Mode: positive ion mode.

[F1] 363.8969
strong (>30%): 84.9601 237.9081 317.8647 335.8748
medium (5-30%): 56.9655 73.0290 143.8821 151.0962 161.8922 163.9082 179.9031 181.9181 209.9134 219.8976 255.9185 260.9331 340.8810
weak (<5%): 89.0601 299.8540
Reads as inorganic or metal-containing ion. Confidence 0.80. It comes off at 0.9 min.

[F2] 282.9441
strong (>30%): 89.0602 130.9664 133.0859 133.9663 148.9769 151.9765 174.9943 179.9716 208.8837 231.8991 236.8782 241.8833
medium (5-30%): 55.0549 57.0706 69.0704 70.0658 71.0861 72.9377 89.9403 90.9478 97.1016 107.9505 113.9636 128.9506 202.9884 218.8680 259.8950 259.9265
Reads as inorganic or metal-containing ion. Confidence 0.80. It comes off at 0.9 min.

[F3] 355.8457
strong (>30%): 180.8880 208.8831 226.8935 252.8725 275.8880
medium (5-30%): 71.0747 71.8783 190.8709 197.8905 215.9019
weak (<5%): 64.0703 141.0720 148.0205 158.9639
Reads as inorganic or metal-containing ion. Confidence 0.80. It comes off at 0.9 min.

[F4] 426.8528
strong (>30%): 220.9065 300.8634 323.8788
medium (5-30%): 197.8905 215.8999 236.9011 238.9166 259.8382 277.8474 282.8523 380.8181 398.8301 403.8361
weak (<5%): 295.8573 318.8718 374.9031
Reads as inorganic or metal-containing ion. Confidence 0.80. It comes off at 1.0 min.

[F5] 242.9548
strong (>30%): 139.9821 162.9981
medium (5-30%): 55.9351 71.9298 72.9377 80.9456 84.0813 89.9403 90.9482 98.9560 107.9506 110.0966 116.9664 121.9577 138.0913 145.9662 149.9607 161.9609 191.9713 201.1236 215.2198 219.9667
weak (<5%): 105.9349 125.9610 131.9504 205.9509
Reads as inorganic or metal-containing ion. Confidence 0.80. It comes off at 1.1 min.

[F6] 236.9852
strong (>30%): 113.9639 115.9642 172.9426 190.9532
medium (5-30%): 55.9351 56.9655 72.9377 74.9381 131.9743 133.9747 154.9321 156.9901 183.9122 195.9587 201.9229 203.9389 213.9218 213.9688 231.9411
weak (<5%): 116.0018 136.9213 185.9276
Reads as inorganic or metal-containing ion. Confidence 0.80. It comes off at 1.1 min.

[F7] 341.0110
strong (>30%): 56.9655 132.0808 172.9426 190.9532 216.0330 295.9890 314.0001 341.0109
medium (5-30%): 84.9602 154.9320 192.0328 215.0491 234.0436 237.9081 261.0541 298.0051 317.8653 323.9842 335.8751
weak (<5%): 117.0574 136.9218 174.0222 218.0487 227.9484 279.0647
Mass differences fit HCN to 314.0001, SO3 to 261.0541. Fragments with one fitting formula: 132.0808 C9H10N+. No formula scored well. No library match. It comes off at 1.3 min.

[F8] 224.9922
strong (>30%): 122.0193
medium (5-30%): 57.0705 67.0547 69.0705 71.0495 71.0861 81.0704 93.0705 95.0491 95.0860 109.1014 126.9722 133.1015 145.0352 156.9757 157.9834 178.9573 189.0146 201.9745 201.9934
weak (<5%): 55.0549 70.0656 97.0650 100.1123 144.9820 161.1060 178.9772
Mass differences fit SO3 to 145.0352. No formula scored well. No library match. It comes off at 1.4 min.

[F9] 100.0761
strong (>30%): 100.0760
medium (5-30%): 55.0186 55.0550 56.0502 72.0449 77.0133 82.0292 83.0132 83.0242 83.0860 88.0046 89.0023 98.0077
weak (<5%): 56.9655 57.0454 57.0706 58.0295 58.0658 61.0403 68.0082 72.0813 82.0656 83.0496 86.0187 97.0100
Ion formula C5H10NO+; adduct and structure open. It comes off at 1.6 min.

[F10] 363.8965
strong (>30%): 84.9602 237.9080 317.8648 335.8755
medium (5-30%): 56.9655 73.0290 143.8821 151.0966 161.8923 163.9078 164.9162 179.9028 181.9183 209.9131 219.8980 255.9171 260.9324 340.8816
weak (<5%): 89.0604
Reads as inorganic or metal-containing ion. Confidence 0.80. It comes off at 2.2 min.

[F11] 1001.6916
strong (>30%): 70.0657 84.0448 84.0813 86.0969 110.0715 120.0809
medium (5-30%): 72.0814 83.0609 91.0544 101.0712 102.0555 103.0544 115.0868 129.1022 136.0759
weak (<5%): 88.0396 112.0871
Fragments with one fitting formula: 136.0759 C8H10NO+, 120.0809 C8H10N+, 115.0868 C5H11N2O+, 110.0715 C5H8N3+, 103.0544 C8H7+, 102.0555 C4H8NO2+, 101.0712 C4H9N2O+, 91.0544 C7H7+, 86.0969 C5H12N+, 84.0813 C5H10N+, 84.0448 C4H6NO+, 83.0609 C4H7N2+, 72.0814 C4H10N+, 70.0657 C4H8N+. Commonly read as 136.0759 (tyrosine immonium), 120.0809 (phenylalanine immonium), 110.0715 (histidine immonium), though other structures fit. No formula scored well. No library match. It comes off at 4.6 min.

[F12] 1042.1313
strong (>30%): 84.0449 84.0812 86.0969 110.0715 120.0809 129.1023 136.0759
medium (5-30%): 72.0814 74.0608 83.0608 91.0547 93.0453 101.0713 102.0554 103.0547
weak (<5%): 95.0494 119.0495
Fragments with one fitting formula: 136.0759 C8H10NO+, 120.0809 C8H10N+, 110.0715 C5H8N3+, 103.0547 C8H7+, 102.0554 C4H8NO2+, 101.0713 C4H9N2O+, 93.0453 C5H5N2+, 91.0547 C7H7+, 86.0969 C5H12N+, 84.0812 C5H10N+, 84.0449 C4H6NO+, 83.0608 C4H7N2+, 74.0608 C3H8NO+, 72.0814 C4H10N+. Commonly read as 136.0759 (tyrosine immonium), 120.0809 (phenylalanine immonium), 110.0715 (histidine immonium), though other structures fit. No formula scored well. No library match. It comes off at 4.7 min.

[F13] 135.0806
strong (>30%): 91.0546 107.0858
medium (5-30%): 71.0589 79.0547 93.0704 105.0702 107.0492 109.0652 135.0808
Likely formula C9H10O ([M+H]+, ion C9H11O+). Class: Benzene and substituted derivatives. Confidence 0.87. It comes off at 5.2 min.
Peak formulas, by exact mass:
  135.0808 = C9H11O+ precursor
  109.0652 = C7H9O+
  107.0858 = C8H11+
  107.0492 = C7H7O+
  105.0702 = C8H9+
  93.0704 = C7H9+
  91.0546 = C7H7+
  79.0547 = C6H7+
Structure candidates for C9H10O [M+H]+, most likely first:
  3,4-Dimethylbenzaldehyde, Cc1ccc(C=O)cc1C (15%)
  2,4-Dimethylbenzaldehyde, Cc1ccc(C=O)c(C)c1 (7%)
  3,5-Dimethylbenzaldehyde, Cc1cc(C)cc(C=O)c1 (4%)
  not listed (74%)

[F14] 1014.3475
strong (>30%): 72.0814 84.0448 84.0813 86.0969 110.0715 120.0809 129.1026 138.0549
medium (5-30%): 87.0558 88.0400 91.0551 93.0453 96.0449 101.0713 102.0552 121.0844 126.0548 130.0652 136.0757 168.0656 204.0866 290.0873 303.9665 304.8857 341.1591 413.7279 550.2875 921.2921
Fragments with one fitting formula: 130.0652 C9H8N+, 129.1026 C6H13N2O+, 120.0809 C8H10N+, 110.0715 C5H8N3+, 102.0552 C4H8NO2+, 101.0713 C4H9N2O+, 96.0449 C5H6NO+, 93.0453 C5H5N2+, 91.0551 C7H7+, 88.0400 C3H6NO2+, 87.0558 C3H7N2O+, 86.0969 C5H12N+, 84.0813 C5H10N+, 84.0448 C4H6NO+, 72.0814 C4H10N+. Commonly read as 120.0809 (phenylalanine immonium), 110.0715 (histidine immonium), 86.0969 (leucine or isoleucine immonium), though other structures fit. No formula scored well. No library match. It comes off at 5.5 min.

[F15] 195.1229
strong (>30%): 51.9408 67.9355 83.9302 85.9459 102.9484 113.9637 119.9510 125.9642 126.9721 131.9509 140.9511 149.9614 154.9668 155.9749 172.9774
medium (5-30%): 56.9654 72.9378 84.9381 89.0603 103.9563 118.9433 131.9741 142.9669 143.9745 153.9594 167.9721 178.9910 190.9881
Reads as inorganic or metal-containing ion. Confidence 0.80. It comes off at 6.0 min.

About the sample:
Instrument: Q Exactive
Preparation in this study: Plasma extracted with 100% methanol with sulfadimethoxine and sulfachloropyridazine internal standards; reverse phase polar C18 column; Q Exactive, electrospray positive mode.
Run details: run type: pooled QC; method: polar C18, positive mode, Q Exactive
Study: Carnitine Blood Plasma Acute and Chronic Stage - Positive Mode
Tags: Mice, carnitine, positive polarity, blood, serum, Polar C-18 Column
